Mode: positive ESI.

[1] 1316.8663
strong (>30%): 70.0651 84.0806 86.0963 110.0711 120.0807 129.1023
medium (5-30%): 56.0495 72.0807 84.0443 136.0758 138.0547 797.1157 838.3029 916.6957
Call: Small ions: 138.0547 C7H8NO2+, 136.0758 C8H10NO+, 129.1023 C6H13N2O+, 120.0807 C8H10N+, 110.0711 C5H8N3+, 86.0963 C5H12N+, 84.0806 C5H10N+, 84.0443 C4H6NO+, 72.0807 C4H10N+, 70.0651 C4H8N+, 56.0495 C3H6N+. Commonly read as 136.0758 (tyrosine immonium), 120.0807 (phenylalanine immonium), 110.0711 (histidine immonium), though other structures fit. No confident formula. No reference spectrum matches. RT 305 s.

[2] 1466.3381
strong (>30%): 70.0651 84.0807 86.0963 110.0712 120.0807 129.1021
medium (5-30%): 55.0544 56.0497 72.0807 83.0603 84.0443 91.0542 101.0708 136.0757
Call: Small ions: 136.0757 C8H10NO+, 129.1021 C6H13N2O+, 120.0807 C8H10N+, 110.0712 C5H8N3+, 101.0708 C4H9N2O+, 91.0542 C7H7+, 86.0963 C5H12N+, 84.0807 C5H10N+, 84.0443 C4H6NO+, 83.0603 C4H7N2+, 72.0807 C4H10N+, 70.0651 C4H8N+, 56.0497 C3H6N+, 55.0544 C4H7+. Commonly read as 136.0757 (tyrosine immonium), 120.0807 (phenylalanine immonium), 110.0712 (histidine immonium), though other structures fit. No confident formula. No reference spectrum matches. RT 309 s.

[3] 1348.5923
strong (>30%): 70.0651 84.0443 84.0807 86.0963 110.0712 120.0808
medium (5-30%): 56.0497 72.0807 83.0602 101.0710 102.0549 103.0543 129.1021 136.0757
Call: Small ions: 136.0757 C8H10NO+, 129.1021 C6H13N2O+, 120.0808 C8H10N+, 110.0712 C5H8N3+, 103.0543 C8H7+, 102.0549 C4H8NO2+, 101.0710 C4H9N2O+, 86.0963 C5H12N+, 84.0807 C5H10N+, 84.0443 C4H6NO+, 83.0602 C4H7N2+, 72.0807 C4H10N+, 70.0651 C4H8N+, 56.0497 C3H6N+. Commonly read as 136.0757 (tyrosine immonium), 120.0808 (phenylalanine immonium), 110.0712 (histidine immonium), though other structures fit. No confident formula. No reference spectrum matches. RT 309 s.

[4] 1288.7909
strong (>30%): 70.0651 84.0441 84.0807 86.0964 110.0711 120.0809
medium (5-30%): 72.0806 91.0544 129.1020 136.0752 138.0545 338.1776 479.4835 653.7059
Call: Small ions: 138.0545 C7H8NO2+, 136.0752 C8H10NO+, 129.1020 C6H13N2O+, 120.0809 C8H10N+, 110.0711 C5H8N3+, 91.0544 C7H7+, 86.0964 C5H12N+, 84.0807 C5H10N+, 84.0441 C4H6NO+, 72.0806 C4H10N+, 70.0651 C4H8N+. Commonly read as 120.0809 (phenylalanine immonium), 110.0711 (histidine immonium), 86.0964 (leucine or isoleucine immonium), though other structures fit. No confident formula. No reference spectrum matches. RT 316 s.

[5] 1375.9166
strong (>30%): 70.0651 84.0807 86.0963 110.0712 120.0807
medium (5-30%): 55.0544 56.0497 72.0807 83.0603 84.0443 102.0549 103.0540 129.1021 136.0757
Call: Small ions: 136.0757 C8H10NO+, 129.1021 C6H13N2O+, 120.0807 C8H10N+, 110.0712 C5H8N3+, 103.0540 C8H7+, 102.0549 C4H8NO2+, 86.0963 C5H12N+, 84.0807 C5H10N+, 84.0443 C4H6NO+, 83.0603 C4H7N2+, 72.0807 C4H10N+, 70.0651 C4H8N+, 56.0497 C3H6N+, 55.0544 C4H7+. Commonly read as 136.0757 (tyrosine immonium), 120.0807 (phenylalanine immonium), 110.0712 (histidine immonium), though other structures fit. No confident formula. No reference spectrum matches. RT 318 s.

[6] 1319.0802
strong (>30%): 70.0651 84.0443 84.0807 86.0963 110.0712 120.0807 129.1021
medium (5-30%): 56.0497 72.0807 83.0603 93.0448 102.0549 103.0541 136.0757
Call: Small ions: 136.0757 C8H10NO+, 129.1021 C6H13N2O+, 120.0807 C8H10N+, 110.0712 C5H8N3+, 103.0541 C8H7+, 102.0549 C4H8NO2+, 93.0448 C5H5N2+, 86.0963 C5H12N+, 84.0807 C5H10N+, 84.0443 C4H6NO+, 83.0603 C4H7N2+, 72.0807 C4H10N+, 70.0651 C4H8N+, 56.0497 C3H6N+. Commonly read as 136.0757 (tyrosine immonium), 120.0807 (phenylalanine immonium), 110.0712 (histidine immonium), though other structures fit. No confident formula. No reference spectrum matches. RT 319 s.

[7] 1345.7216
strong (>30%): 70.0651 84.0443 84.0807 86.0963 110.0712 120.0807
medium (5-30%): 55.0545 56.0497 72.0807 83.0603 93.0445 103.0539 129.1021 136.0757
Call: Small ions: 136.0757 C8H10NO+, 129.1021 C6H13N2O+, 120.0807 C8H10N+, 110.0712 C5H8N3+, 103.0539 C8H7+, 93.0445 C5H5N2+, 86.0963 C5H12N+, 84.0807 C5H10N+, 84.0443 C4H6NO+, 83.0603 C4H7N2+, 72.0807 C4H10N+, 70.0651 C4H8N+, 56.0497 C3H6N+, 55.0545 C4H7+. Commonly read as 120.0807 (phenylalanine immonium), 110.0712 (histidine immonium), 86.0963 (leucine or isoleucine immonium), though other structures fit. No confident formula. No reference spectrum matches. RT 322 s.

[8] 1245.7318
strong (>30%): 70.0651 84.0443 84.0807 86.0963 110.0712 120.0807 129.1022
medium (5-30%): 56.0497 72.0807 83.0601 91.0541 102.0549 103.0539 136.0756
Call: Small ions: 136.0756 C8H10NO+, 129.1022 C6H13N2O+, 120.0807 C8H10N+, 110.0712 C5H8N3+, 103.0539 C8H7+, 102.0549 C4H8NO2+, 91.0541 C7H7+, 86.0963 C5H12N+, 84.0807 C5H10N+, 84.0443 C4H6NO+, 83.0601 C4H7N2+, 72.0807 C4H10N+, 70.0651 C4H8N+, 56.0497 C3H6N+. Commonly read as 136.0756 (tyrosine immonium), 120.0807 (phenylalanine immonium), 110.0712 (histidine immonium), though other structures fit. No confident formula. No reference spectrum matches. RT 327 s.

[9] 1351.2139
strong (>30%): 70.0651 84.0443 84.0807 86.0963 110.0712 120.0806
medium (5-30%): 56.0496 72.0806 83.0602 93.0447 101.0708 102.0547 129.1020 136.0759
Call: Small ions: 136.0759 C8H10NO+, 129.1020 C6H13N2O+, 120.0806 C8H10N+, 110.0712 C5H8N3+, 102.0547 C4H8NO2+, 101.0708 C4H9N2O+, 93.0447 C5H5N2+, 86.0963 C5H12N+, 84.0807 C5H10N+, 84.0443 C4H6NO+, 83.0602 C4H7N2+, 72.0806 C4H10N+, 70.0651 C4H8N+, 56.0496 C3H6N+. Commonly read as 136.0759 (tyrosine immonium), 120.0806 (phenylalanine immonium), 110.0712 (histidine immonium), though other structures fit. No confident formula. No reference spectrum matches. RT 328 s.

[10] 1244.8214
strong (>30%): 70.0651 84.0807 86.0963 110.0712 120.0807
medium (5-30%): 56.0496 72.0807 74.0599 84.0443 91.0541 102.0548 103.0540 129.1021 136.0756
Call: Small ions: 136.0756 C8H10NO+, 129.1021 C6H13N2O+, 120.0807 C8H10N+, 110.0712 C5H8N3+, 103.0540 C8H7+, 102.0548 C4H8NO2+, 91.0541 C7H7+, 86.0963 C5H12N+, 84.0807 C5H10N+, 84.0443 C4H6NO+, 74.0599 C3H8NO+, 72.0807 C4H10N+, 70.0651 C4H8N+, 56.0496 C3H6N+. Commonly read as 120.0807 (phenylalanine immonium), 110.0712 (histidine immonium), 86.0963 (leucine or isoleucine immonium), though other structures fit. No confident formula. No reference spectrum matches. RT 332 s.

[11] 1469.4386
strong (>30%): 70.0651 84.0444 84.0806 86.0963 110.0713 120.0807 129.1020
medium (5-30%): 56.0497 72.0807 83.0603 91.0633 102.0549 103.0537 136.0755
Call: Small ions: 136.0755 C8H10NO+, 129.1020 C6H13N2O+, 120.0807 C8H10N+, 110.0713 C5H8N3+, 103.0537 C8H7+, 102.0549 C4H8NO2+, 86.0963 C5H12N+, 84.0806 C5H10N+, 84.0444 C4H6NO+, 83.0603 C4H7N2+, 72.0807 C4H10N+, 70.0651 C4H8N+, 56.0497 C3H6N+. Commonly read as 136.0755 (tyrosine immonium), 120.0807 (phenylalanine immonium), 110.0713 (histidine immonium), though other structures fit. No confident formula. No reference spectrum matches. RT 333 s.

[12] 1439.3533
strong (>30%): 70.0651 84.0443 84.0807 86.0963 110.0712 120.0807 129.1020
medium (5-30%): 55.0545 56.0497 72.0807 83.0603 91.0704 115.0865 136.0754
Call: Small ions: 136.0754 C8H10NO+, 129.1020 C6H13N2O+, 120.0807 C8H10N+, 115.0865 C5H11N2O+, 110.0712 C5H8N3+, 86.0963 C5H12N+, 84.0807 C5H10N+, 84.0443 C4H6NO+, 83.0603 C4H7N2+, 72.0807 C4H10N+, 70.0651 C4H8N+, 56.0497 C3H6N+, 55.0545 C4H7+. Commonly read as 120.0807 (phenylalanine immonium), 110.0712 (histidine immonium), 86.0963 (leucine or isoleucine immonium), though other structures fit. No confident formula. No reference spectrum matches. RT 336 s.

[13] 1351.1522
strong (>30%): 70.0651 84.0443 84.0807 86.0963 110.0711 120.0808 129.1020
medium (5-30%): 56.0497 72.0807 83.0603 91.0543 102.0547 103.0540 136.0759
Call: Small ions: 136.0759 C8H10NO+, 129.1020 C6H13N2O+, 120.0808 C8H10N+, 110.0711 C5H8N3+, 103.0540 C8H7+, 102.0547 C4H8NO2+, 91.0543 C7H7+, 86.0963 C5H12N+, 84.0807 C5H10N+, 84.0443 C4H6NO+, 83.0603 C4H7N2+, 72.0807 C4H10N+, 70.0651 C4H8N+, 56.0497 C3H6N+. Commonly read as 136.0759 (tyrosine immonium), 120.0808 (phenylalanine immonium), 110.0711 (histidine immonium), though other structures fit. No confident formula. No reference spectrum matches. RT 336 s.

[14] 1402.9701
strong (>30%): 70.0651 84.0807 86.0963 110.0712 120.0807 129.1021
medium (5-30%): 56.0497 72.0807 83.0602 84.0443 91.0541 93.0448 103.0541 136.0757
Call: Small ions: 136.0757 C8H10NO+, 129.1021 C6H13N2O+, 120.0807 C8H10N+, 110.0712 C5H8N3+, 103.0541 C8H7+, 93.0448 C5H5N2+, 91.0541 C7H7+, 86.0963 C5H12N+, 84.0807 C5H10N+, 84.0443 C4H6NO+, 83.0602 C4H7N2+, 72.0807 C4H10N+, 70.0651 C4H8N+, 56.0497 C3H6N+. Commonly read as 136.0757 (tyrosine immonium), 120.0807 (phenylalanine immonium), 110.0712 (histidine immonium), though other structures fit. No confident formula. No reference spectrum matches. RT 340 s.

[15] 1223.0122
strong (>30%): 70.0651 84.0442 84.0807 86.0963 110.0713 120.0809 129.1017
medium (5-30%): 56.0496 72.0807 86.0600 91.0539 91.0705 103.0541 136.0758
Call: Small ions: 136.0758 C8H10NO+, 120.0809 C8H10N+, 110.0713 C5H8N3+, 103.0541 C8H7+, 91.0539 C7H7+, 86.0963 C5H12N+, 86.0600 C4H8NO+, 84.0807 C5H10N+, 84.0442 C4H6NO+, 72.0807 C4H10N+, 70.0651 C4H8N+, 56.0496 C3H6N+. Commonly read as 120.0809 (phenylalanine immonium), 110.0713 (histidine immonium), 86.0963 (leucine or isoleucine immonium), though other structures fit. No confident formula. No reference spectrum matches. RT 348 s.

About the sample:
Sample origin: Mus musculus
Acquired on: Q Exactive
Study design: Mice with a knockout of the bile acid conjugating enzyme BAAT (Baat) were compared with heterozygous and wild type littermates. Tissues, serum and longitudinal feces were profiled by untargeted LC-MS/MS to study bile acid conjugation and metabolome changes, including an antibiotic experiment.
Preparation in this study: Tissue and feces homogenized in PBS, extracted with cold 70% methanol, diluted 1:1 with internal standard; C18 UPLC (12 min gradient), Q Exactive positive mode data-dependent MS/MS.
Extract: 70% methanol
Material: blood serum
Data set: BAAT knockout mouse metabolome
